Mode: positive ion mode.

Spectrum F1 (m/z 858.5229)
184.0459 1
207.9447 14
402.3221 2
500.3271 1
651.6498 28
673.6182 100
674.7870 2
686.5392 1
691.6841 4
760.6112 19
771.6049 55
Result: Composition C46H78NNaO10P+; not identified further. A better scan would help confirm this. Some main peaks are unassigned, so the spectrum may be mixed. Retention 2934 s.

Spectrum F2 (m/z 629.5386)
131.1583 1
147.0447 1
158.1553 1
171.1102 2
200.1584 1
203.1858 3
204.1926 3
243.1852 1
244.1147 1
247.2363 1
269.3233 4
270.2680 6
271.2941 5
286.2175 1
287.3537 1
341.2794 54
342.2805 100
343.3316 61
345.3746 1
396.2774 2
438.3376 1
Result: Ion formula probably C41H71O4+. What was isolated is the M+2 isotope of that ion. Retention 2950 s.

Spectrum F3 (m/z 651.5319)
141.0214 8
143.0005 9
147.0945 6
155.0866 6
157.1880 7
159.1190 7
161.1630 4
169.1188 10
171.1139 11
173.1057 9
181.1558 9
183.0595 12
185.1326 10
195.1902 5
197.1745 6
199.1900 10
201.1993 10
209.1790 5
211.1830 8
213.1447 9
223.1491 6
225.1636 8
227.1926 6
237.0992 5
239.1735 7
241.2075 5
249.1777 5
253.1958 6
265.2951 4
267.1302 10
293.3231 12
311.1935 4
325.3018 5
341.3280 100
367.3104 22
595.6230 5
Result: Composition C43H71O4+; not identified further. A better scan would help confirm this. Some main peaks are unassigned, so the spectrum may be mixed. Retention 2961 s.

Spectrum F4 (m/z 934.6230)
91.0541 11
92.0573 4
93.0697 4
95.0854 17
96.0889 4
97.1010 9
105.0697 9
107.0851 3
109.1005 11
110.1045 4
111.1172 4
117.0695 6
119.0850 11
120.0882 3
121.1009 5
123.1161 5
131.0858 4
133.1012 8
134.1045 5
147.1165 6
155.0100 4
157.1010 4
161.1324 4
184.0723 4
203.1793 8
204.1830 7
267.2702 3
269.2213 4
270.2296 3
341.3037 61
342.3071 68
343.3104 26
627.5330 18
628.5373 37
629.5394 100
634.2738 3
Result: Fragments with one fitting formula: 147.1165 C11H15+, 133.1012 C10H13+, 119.0850 C9H11+, 117.0695 C9H9+, 109.1005 C8H13+, 105.0697 C8H9+, 97.1010 C7H13+, 95.0854 C7H11+, 91.0541 C7H7+. Retention 2967 s.

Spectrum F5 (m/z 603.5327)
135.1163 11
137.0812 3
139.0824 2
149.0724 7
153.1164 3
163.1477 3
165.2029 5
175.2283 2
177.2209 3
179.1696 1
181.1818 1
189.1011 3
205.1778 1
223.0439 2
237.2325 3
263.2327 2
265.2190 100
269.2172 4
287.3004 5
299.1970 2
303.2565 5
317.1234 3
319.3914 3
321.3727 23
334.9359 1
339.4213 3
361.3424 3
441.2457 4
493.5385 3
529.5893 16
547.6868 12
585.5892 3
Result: Ion formula probably C39H71O4+. Retention 2977 s.

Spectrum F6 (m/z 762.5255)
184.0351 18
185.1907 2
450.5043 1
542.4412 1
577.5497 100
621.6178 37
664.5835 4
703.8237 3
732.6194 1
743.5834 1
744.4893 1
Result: Ion formula probably C40H77NO10P+. A better scan would help confirm this. Retention 2998 s.

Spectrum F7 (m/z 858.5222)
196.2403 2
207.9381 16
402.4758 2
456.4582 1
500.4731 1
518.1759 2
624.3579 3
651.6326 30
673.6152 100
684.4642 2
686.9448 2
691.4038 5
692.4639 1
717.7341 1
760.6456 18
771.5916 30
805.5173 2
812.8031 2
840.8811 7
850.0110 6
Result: Composition C46H78NNaO10P+; not identified further. A better scan would help confirm this. Some main peaks are unassigned, so the spectrum may be mixed. Retention 3002 s.

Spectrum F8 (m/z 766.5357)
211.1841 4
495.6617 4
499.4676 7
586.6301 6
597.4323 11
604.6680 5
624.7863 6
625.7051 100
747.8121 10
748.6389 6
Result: Ion formula probably C43H77NO8P+. Some main peaks are unassigned, so the spectrum may be mixed. Retention 3015 s.

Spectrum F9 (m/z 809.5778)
104.1068 1
124.9995 4
184.0729 100 C5H15NO4P+
185.0766 32
186.0773 21
187.0808 2
Result: A weak lead: PE 40:6, C45H78NO8P, [M+NH4]+. A better scan would help confirm this. (p = 0.67). Retention 3015 s.

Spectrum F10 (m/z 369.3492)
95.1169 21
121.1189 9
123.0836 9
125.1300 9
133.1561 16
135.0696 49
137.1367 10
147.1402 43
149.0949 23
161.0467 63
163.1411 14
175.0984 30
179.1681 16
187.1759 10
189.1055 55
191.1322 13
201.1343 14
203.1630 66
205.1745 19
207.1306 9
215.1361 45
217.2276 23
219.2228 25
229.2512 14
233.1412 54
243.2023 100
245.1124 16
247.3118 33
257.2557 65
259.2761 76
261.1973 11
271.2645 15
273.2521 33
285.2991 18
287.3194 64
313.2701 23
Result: Composition C27H45+; not identified further. A better scan would help confirm this. Some main peaks are unassigned, so the spectrum may be mixed. Retention 3050 s.

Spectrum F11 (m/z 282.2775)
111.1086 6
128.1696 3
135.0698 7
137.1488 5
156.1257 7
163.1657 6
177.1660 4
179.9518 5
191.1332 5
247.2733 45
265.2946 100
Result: Ion formula probably C18H36NO+. Some main peaks are unassigned, so the spectrum may be mixed. Retention 3056 s.

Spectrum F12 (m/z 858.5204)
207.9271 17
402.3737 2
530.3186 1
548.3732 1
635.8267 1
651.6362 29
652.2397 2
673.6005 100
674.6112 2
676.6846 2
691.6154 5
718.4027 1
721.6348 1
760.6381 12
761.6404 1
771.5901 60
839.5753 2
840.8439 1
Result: Composition C46H78NNaO10P+; not identified further. A better scan would help confirm this. Some main peaks are unassigned, so the spectrum may be mixed. Retention 3059 s.

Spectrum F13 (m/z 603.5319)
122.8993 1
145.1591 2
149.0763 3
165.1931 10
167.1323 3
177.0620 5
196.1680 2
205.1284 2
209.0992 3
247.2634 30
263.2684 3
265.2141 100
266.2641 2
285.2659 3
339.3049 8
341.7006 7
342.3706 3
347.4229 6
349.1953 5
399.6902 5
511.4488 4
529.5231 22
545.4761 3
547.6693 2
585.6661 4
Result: Composition C39H71O4+; not identified further. A better scan would help confirm this. Retention 3059 s.

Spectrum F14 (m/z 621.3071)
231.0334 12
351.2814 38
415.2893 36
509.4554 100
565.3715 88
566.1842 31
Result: Composition C33H51O7P2+; not identified further. A better scan would help confirm this. Retention 3060 s.

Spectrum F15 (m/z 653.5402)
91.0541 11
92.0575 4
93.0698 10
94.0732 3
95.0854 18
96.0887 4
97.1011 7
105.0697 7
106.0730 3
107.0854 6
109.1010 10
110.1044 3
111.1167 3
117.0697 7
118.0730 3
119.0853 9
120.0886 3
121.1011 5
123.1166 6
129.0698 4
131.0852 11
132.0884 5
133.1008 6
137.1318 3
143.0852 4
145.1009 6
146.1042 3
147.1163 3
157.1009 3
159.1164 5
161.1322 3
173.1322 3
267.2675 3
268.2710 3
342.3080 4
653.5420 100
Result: Fragments with one fitting formula: 173.1322 C13H17+, 161.1322 C12H17+, 159.1164 C12H15+, 157.1009 C12H13+, 147.1163 C11H15+, 145.1009 C11H13+, 143.0852 C11H11+, 137.1318 C10H17+, 133.1008 C10H13+, 131.0852 C10H11+, 129.0698 C10H9+, 123.1166 C9H15+, 121.1011 C9H13+, 119.0853 C9H11+, 117.0697 C9H9+, 111.1167 C8H15+, 109.1010 C8H13+, 107.0854 C8H11+, 105.0697 C8H9+, 97.1011 C7H13+, 95.0854 C7H11+, 93.0698 C7H9+, 91.0541 C7H7+. Often a marker: 91.0541 (benzyl or tropylium); isomers are possible. Retention 3065 s.

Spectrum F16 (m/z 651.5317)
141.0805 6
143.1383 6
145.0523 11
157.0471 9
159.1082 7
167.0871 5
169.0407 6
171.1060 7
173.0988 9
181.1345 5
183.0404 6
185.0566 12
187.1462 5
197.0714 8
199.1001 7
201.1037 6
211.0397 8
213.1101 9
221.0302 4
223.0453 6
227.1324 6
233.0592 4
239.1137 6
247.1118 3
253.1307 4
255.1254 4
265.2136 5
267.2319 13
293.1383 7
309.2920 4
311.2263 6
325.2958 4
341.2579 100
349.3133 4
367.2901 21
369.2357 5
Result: Composition C43H71O4+; not identified further. A better scan would help confirm this. Some main peaks are unassigned, so the spectrum may be mixed. Retention 3087 s.

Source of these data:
Organism or sample type: Mus musculus
Acquired on: LTQ Orbitrap Velos
Material: brain cortex
Extract: MPLEx chloroform/methanol, lipid phase
Time: 4 days
Method: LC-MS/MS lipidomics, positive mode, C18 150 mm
Strain: C57BL/6J
Treatment: West Nile virus E218A mutant
Study: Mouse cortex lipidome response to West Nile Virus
